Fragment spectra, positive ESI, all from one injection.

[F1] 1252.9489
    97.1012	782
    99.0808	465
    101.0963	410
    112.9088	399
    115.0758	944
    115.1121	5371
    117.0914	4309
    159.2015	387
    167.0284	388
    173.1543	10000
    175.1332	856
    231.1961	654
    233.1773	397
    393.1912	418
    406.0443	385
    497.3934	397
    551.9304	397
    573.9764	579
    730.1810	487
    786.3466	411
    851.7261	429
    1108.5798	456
Fragments with one fitting formula: 173.1543 C10H21O2+, 117.0914 C6H13O2+, 115.1121 C7H15O+, 115.0758 C6H11O2+, 97.1012 C7H13+. RT 530 s.

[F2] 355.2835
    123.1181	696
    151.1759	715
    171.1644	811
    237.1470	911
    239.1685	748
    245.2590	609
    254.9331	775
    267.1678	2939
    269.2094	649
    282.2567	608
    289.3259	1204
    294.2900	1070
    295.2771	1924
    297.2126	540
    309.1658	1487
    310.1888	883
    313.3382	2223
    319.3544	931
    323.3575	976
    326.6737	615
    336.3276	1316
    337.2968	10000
The ion is C19H40NaO4+. This ion alone may not settle the call. Much of the strong signal is not assigned to this ion. RT 537 s.

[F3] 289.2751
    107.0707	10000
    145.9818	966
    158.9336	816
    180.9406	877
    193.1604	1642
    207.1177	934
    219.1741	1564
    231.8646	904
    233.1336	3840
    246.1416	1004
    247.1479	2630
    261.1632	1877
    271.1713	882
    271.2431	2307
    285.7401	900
Tentative composition C17H37O3+. A better scan would help confirm this. RT 553 s.

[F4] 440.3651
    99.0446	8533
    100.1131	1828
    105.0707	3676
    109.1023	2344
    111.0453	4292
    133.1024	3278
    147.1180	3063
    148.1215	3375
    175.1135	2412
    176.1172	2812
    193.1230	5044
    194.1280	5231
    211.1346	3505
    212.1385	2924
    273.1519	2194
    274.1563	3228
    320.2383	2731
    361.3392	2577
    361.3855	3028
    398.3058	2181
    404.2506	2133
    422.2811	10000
Fragments with one fitting formula: 147.1180 C11H15+, 105.0707 C8H9+, 100.1131 C6H14N+, 99.0446 C5H7O2+. RT 566 s.

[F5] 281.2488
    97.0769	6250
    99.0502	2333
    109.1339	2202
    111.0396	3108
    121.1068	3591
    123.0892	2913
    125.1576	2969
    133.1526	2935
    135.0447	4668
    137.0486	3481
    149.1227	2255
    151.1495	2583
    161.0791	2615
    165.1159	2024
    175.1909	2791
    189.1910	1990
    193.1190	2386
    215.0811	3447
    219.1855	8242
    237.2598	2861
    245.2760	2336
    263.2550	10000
Tentative composition C18H33O2+. A better scan would help confirm this. Much of the strong signal is not assigned to this ion. RT 537 s.

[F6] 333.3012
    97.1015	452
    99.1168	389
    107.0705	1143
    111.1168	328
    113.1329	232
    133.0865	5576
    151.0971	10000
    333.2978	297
Tentatively 2-[2-(2-tridecoxyethoxy)ethoxy]ethanol, CCCCCCCCCCCCCOCCOCCOCCO or a related isomer (C19H40O4, [M+H]+). RT 535 s.
Peaks: 333.2978 C19H41O4+ (precursor); 151.0971 C6H15O4+; 107.0705 C4H11O3+; 97.1015 C7H13+
Possible structures for C19H40O4 [M+H]+ (probability): 2-[2-(2-tridecoxyethoxy)ethoxy]ethanol, CCCCCCCCCCCCCOCCOCCOCCO: 30%; 2-[2-[2-(11-methyldodecoxy)ethoxy]ethoxy]ethanol, CC(C)CCCCCCCCCCOCCOCCOCCO: 8%; none of these: 62%

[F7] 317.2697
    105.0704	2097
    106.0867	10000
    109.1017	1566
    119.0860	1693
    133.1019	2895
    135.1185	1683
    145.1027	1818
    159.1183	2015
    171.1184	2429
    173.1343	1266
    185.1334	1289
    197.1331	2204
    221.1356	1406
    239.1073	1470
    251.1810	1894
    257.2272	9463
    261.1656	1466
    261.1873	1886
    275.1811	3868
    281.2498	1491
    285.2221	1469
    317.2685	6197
Precursor loses 2 H2O to 281.2498. Fragments with one fitting formula: 109.1017 C8H13+, 106.0867 C4H12NO2+, 105.0704 C8H9+. RT 548 s.

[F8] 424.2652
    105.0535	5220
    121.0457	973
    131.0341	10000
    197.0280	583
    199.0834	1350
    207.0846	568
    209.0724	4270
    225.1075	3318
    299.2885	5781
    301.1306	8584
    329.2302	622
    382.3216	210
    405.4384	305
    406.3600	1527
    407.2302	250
The ion is C30H34NO+. A better scan would help confirm this. Much of the strong signal is not assigned to this ion. RT 560 s.

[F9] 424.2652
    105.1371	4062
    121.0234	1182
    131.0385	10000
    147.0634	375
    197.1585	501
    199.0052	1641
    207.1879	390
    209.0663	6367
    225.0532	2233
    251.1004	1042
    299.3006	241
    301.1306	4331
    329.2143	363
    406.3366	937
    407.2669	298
The ion is C30H34NO+. A better scan would help confirm this. Much of the strong signal is not assigned to this ion. RT 569 s.

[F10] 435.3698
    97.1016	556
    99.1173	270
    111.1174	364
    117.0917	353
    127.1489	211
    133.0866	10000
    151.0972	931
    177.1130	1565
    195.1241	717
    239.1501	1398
Tentatively CCCCCCCCCCCCCCOCCOCCOCCOCCOCCO or a related isomer (C24H50O6, [M+H]+). Class: Organooxygen compounds. RT 556 s.
Peaks: 239.1501 C10H23O6+; 195.1241 C8H19O5+; 151.0972 C6H15O4+; 97.1016 C7H13+
Possible structures for C24H50O6 [M+H]+ (probability): CCCCCCCCCCCCCCOCCOCCOCCOCCOCCO: 54%; none of these: 46%

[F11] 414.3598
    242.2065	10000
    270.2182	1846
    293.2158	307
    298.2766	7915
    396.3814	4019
Tentative composition C24H48NO4+. Much of the strong signal is not assigned to this ion. RT 553 s.

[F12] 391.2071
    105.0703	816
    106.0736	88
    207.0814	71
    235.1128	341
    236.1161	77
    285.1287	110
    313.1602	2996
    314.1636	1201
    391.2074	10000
Precursor loses C6H6 to 313.1602. Fragments with one fitting formula: 105.0703 C8H9+. RT 541 s.

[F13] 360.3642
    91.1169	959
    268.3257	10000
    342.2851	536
Tentative composition C25H46N+. A better scan would help confirm this. Much of the strong signal is not assigned to this ion. RT 570 s.

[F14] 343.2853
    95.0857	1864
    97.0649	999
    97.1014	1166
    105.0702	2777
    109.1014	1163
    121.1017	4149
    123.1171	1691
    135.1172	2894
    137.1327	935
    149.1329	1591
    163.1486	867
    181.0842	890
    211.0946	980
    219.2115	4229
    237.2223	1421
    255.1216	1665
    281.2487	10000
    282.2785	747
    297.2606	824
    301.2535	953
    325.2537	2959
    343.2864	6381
Tentatively 2-(2-hydroxyethoxy)ethyl (Z)-hexadec-9-enoate, CCCCCCC=CCCCCCCCC(=O)OCCOCCO or a related isomer (C20H38O4, [M+H]+). Class: Fatty Acyls. RT 539 s.
Peaks: 343.2864 C20H39O4+ (precursor); 281.2487 C18H33O2+ (C2H6O2 lost); 237.2223 C16H29O+; 163.1486 C12H19+; 149.1329 C11H17+; 137.1327 C10H17+; 135.1172 C10H15+; 123.1171 C9H15+; 121.1017 C9H13+; 109.1014 C8H13+; 105.0702 C8H9+; 97.1014 C7H13+; 97.0649 C6H9O+; 95.0857 C7H11+
Possible structures for C20H38O4 [M+H]+ (probability): 2-(2-hydroxyethoxy)ethyl (Z)-hexadec-9-enoate, CCCCCCC=CCCCCCCCC(=O)OCCOCCO: 58%; none of these: 42%

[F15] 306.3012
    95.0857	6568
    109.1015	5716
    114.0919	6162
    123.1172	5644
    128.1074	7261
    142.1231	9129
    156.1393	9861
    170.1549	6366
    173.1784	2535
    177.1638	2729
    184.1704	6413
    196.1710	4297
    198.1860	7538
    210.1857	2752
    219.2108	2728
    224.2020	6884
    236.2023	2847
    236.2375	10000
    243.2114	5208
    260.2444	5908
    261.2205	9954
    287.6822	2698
Tentative composition C17H40NO3+. This ion alone may not settle the call. RT 545 s.

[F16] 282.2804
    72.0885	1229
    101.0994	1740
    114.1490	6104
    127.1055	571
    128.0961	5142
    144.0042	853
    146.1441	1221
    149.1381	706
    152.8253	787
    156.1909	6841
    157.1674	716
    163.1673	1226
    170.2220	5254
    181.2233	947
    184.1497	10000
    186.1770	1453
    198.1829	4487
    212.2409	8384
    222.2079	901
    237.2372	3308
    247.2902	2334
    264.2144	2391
Tentative composition C18H36NO+. Much of the strong signal is not assigned to this ion. RT 567 s.

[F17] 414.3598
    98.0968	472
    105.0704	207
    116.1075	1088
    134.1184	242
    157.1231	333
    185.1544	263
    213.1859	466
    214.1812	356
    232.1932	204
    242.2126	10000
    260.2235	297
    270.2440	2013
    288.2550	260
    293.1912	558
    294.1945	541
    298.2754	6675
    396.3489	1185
Tentative composition C24H48NO4+. A better scan would help confirm this. RT 553 s.
Peaks: 396.3489 C24H46NO3+ (H2O lost); 298.2754 C18H36NO2+; 270.2440 C16H32NO2+; 242.2126 C14H28NO2+; 213.1859 C13H25O2+; 116.1075 C6H14NO+; 98.0968 C6H12N+

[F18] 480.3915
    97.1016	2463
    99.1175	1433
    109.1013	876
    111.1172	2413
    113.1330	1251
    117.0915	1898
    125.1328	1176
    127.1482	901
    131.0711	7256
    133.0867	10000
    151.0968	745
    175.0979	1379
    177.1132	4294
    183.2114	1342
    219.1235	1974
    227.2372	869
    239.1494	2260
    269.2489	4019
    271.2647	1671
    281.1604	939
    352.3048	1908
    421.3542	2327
Candidate ion formulas, none certain: C25H54NO7+ 0.44. Fragments with one fitting formula: 133.0867 C6H13O3+, 131.0711 C6H11O3+, 127.1482 C9H19+, 125.1328 C9H17+, 117.0915 C6H13O2+, 113.1330 C8H17+, 111.1172 C8H15+, 109.1013 C8H13+, 99.1175 C7H15+, 97.1016 C7H13+. RT 534 s.

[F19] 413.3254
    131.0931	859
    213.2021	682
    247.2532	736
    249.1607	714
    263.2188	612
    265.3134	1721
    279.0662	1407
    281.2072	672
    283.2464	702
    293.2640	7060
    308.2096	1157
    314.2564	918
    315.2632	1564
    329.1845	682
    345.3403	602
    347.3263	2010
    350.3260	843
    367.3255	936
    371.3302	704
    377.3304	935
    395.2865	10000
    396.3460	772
The ion is C22H46NaO5+. This ion alone may not settle the call. RT 569 s.

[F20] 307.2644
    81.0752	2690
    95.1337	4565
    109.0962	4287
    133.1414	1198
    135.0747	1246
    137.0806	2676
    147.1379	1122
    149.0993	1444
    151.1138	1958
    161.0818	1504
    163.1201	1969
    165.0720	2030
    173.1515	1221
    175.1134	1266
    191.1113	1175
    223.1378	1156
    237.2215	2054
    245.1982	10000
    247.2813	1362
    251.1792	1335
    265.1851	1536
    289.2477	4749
Tentative composition C20H35O2+. Much of the strong signal is not assigned to this ion. RT 564 s.

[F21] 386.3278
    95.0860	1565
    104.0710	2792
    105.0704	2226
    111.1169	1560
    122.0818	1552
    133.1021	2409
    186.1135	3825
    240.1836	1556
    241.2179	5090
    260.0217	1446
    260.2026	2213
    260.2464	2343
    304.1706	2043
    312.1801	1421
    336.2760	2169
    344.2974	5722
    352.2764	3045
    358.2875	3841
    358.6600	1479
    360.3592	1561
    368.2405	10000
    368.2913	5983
Tentative composition C22H44NO4+. A better scan would help confirm this. RT 565 s.

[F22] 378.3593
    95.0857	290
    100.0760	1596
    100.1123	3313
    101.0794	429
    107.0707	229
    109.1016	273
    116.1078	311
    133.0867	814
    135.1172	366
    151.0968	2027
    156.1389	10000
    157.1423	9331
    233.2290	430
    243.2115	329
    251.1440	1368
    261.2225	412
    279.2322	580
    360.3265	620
Fragments with one fitting formula: 156.1389 C9H18NO+, 133.0867 C6H13O3+, 100.1123 C6H14N+, 100.0760 C5H10NO+. RT 534 s.

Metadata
Source: Homo sapiens
Acquired on: LTQ Orbitrap Velos
Strain: HEK293T-ACE2
Material: cells
Treatment: SARS-CoV-2 infection (USA-WA1/2020)
Time: 24 h
Data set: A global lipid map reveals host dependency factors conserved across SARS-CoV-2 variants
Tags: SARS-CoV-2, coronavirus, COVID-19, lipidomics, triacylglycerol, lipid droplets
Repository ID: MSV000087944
